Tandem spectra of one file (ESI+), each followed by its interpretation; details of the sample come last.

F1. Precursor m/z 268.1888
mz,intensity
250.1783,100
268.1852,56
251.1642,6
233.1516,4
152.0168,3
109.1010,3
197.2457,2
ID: Losses from the precursor: H2O to 250.1783. Ranked ion formulas (unconfirmed): C13H27NNaO3+ (71% of fragment height). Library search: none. RT = 8.0 min

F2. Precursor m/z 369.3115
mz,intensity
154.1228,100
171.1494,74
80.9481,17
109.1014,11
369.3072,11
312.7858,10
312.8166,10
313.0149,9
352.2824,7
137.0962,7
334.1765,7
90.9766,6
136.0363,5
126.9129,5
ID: Ranked ion formulas (unconfirmed): C21H41N2O3+ (49% of fragment height). Top candidate: [M+H]+ of C21H40N2O3. Assuming C21H41N2O3+: fragment formulas: 171.1494 C9H19N2O+, 154.1228 C9H16NO+, 137.0962 C9H13O+, 109.1014 C8H13+. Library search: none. RT = 8.1 min

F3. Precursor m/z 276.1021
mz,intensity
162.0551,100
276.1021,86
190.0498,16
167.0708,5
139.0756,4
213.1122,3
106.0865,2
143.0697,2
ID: Ranked ion formulas (unconfirmed): C18H14NO2+ (56% of fragment height); C10H18N3O4S+ (64% of fragment height). Top candidate: [M+H]+ of C18H13NO2. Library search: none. RT = 8.2 min

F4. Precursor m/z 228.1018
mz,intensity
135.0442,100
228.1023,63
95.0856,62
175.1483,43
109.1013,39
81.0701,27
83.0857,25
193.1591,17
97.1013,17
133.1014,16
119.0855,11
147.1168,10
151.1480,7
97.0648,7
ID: Composition C14H14NO2+; not identified further. RT = 8.3 min

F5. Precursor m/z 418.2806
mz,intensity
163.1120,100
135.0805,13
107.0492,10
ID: Tentative composition C21H40NO7+. RT = 8.4 min.
Peak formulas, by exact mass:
- 107.0492 = C7H7O+
- 135.0805 = C9H11O+
- 163.1120 = C11H15O+

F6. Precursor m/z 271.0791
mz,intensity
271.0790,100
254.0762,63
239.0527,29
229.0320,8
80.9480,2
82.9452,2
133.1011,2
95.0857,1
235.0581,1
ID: Tentative composition C16H15O2S+. RT = 8.4 min.
Peak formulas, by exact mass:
- 229.0320 = C13H9O2S+ (loss of C3H6)
- 239.0527 = C15H11OS+ (loss of CH4O)
- 254.0762 = C16H14OS+•
- 271.0790 = precursor

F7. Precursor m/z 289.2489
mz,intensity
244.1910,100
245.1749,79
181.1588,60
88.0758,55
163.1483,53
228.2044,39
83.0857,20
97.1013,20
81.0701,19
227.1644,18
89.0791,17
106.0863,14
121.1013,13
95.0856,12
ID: Losses from the precursor: C2H7N to 244.1910. Small ions: 106.0863 C4H12NO2+, 97.1013 C7H13+, 95.0856 C7H11+, 88.0758 C4H10NO+, 83.0857 C6H11+, 81.0701 C6H9+. No formula scored well. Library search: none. RT = 8.5 min

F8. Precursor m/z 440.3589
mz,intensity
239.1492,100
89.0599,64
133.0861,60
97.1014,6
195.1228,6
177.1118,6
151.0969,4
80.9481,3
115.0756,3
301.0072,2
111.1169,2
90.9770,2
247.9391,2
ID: Ion C22H50NO7+, likely [M+NH4]+ of C22H46O7; structure open. RT = 8.8 min.
Peak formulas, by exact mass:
- 89.0599 = C4H9O2+
- 97.1014 = C7H13+
- 133.0861 = C6H13O3+
- 177.1118 = C8H17O4+
- 195.1228 = C8H19O5+
- 239.1492 = C10H23O6+
Structure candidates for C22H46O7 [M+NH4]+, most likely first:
- OCCCCCCCCCCCCOCCOCCOCCOCCOCCO (21%)
- CCCCCCCCCCC(O)COCCOCCOCCOCCOCCO (5%)
- not listed (74%)

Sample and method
Source given for the study: Ocean Environmental Samples
Instrument: Q Exactive
Method: Q Exactive
Dataset: 220420 EcoHABMBARI0421 EnvMetabOrbi
Accession: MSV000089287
